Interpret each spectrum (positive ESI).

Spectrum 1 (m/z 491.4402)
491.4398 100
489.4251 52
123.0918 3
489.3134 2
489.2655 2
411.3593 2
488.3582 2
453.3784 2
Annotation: Small ions: 123.0918 C7H11N2+. Ranked ion formulas (unconfirmed): C31H59N2S+ 0.09. tR 469 s.

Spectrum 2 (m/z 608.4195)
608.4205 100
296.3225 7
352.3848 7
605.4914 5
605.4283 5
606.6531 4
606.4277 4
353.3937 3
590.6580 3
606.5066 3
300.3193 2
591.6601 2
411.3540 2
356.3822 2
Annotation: Best ion formula, uncertain: C36H60NNaO3P+. Another ion of the same compound would help confirm this. tR 476 s.

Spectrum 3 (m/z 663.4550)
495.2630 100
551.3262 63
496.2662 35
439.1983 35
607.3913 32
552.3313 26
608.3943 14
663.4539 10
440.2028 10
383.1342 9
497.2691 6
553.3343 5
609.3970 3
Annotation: Composition C42H64O4P+; not identified further. A better scan would help confirm this. tR 502 s.

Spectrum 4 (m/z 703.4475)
551.3263 100 C32H49NaO4P+
495.2629 81 C28H41NaO4P+
607.3916 71 C38H56O4P+ loss of C4H9NaO
663.4533 49
439.1996 12 C24H33NaO4P+
701.4103 9
496.2660 6
552.3290 4
355.0600 3
700.5809 2
701.5837 2
Annotation: Best ion formula, uncertain: C42H65NaO5P+. (p = 0.87). tR 507 s.

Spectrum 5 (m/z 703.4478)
551.3268 100
607.3893 81
495.2635 81 C28H41NaO4P+
663.4540 62 C42H64O4P+ loss of HNaO
439.2009 19 C24H33NaO4P+
701.5370 7
496.2707 6
701.4041 6
355.0605 6
552.3242 5
197.0566 4
299.0481 4
700.5524 4
701.3563 4
Annotation: Best ion formula, uncertain: C42H65NaO5P+. (p = 0.87). tR 510 s.

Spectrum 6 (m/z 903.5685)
903.5673 100 C55H75N4O7+ precursor
606.2835 54
520.2435 49 C29H34N3O6+
575.2625 35 C32H37N3O7+•
661.3027 33 C39H41N4O6+
886.5648 22
521.2440 17
519.2396 17 C32H31N4O3+
607.2867 16
885.5567 14
492.2512 11
576.2624 11 C36H36N2O5+•
515.2386 11
460.2257 11
Annotation: Best ion formula, uncertain: C55H75N4O7+. The call may need more than this one scan. (p = 0.54). tR 526 s.

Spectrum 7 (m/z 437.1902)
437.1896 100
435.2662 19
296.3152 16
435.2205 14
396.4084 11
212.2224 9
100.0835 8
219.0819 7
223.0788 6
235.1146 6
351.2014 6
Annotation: Best ion formula, uncertain: C25H29N2O3S+. A better scan would help confirm this. tR 530 s.

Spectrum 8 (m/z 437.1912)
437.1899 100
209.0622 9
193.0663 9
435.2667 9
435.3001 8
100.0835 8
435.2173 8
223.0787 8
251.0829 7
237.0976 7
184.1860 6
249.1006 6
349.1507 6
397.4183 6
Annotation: Best ion formula, uncertain: C25H29N2O3S+. A better scan would help confirm this. tR 533 s.

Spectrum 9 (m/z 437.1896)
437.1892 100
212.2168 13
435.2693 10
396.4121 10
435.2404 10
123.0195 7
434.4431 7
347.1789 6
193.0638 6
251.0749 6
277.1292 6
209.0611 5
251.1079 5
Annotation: Best ion formula, uncertain: C25H29N2O3S+. A better scan would help confirm this. tR 534 s.

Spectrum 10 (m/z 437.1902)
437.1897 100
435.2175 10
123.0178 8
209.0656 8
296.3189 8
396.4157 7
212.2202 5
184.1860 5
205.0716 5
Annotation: Best ion formula, uncertain: C25H29N2O3S+. A better scan would help confirm this. tR 536 s.

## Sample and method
Source: Trachymyrmex septentrionalis and its fungal garden
MS platform: impact HD
Study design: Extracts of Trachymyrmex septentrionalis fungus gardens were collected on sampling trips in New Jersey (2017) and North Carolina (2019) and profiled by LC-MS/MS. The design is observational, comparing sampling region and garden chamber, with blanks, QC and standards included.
Sample metadata: material: fungus garden; latitude and longitude as deposited: 34.93 N, 79.35 W; extract: dichloromethane:methanol 2:1
Title: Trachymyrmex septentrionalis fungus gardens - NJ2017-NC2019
